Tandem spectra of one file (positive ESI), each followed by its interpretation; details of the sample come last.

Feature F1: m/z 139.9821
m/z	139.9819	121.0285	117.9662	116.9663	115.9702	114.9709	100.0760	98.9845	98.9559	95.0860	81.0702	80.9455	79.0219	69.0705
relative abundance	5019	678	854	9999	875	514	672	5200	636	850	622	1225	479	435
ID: No confident formula. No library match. tR 4.7 min.

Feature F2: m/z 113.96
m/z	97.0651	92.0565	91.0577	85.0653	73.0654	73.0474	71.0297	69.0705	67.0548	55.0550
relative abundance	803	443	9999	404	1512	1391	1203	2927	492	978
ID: No confident formula. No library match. tR 4.7 min.

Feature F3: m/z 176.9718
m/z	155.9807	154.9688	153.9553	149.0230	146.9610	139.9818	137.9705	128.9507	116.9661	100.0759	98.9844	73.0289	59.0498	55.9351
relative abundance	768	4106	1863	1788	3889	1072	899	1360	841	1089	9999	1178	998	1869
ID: Likely inorganic or metal-containing ion. Confidence 0.65. tR 4.8 min.

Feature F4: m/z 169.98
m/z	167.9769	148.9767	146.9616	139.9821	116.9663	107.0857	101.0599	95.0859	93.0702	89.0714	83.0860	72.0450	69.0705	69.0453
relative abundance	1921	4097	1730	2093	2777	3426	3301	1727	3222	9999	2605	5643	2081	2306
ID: No confident formula. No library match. tR 4.8 min.

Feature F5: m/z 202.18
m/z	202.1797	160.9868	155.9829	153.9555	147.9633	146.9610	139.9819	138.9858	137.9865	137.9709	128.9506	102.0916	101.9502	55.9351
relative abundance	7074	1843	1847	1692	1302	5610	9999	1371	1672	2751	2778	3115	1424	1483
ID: Fragments with one fitting formula: 102.0916 C5H12NO+. No confident formula. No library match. tR 4.8 min.

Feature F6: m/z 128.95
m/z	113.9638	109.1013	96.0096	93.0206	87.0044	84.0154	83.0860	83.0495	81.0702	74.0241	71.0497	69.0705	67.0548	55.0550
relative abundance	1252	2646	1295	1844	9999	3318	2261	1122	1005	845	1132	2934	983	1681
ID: No confident formula. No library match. tR 4.8 min.

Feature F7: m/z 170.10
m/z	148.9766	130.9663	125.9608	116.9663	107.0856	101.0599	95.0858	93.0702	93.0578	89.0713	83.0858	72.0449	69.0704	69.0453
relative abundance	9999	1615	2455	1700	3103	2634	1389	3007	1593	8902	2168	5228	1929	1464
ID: Fragments with one fitting formula: 107.0856 C8H11+, 95.0858 C7H11+, 93.0702 C7H9+, 89.0713 C3H9N2O+, 83.0858 C6H11+, 69.0704 C5H9+. No confident formula. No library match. tR 4.8 min.

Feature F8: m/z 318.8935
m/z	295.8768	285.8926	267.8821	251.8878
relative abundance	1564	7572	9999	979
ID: Likely inorganic or metal-containing ion. Confidence 0.80. tR 4.8 min.

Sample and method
Species: Streptomyces griseoflavus
MS platform: Q Exactive
Preparation in this study: LC-purified hormaomycin analysed on a Q Exactive mass spectrometer.
Study design: LC-MS analysis of a liquid chromatography purified hormaomycin sample from Streptomyces griseoflavus W384. The single run serves as a reference for the natural product hormaomycin.
Method: Q Exactive
Strain: W384
Run type: standard
Material: hormaomycin (LC purified)
Data set: hormaomycin (Streptomyces griseoflavus W384)
Repository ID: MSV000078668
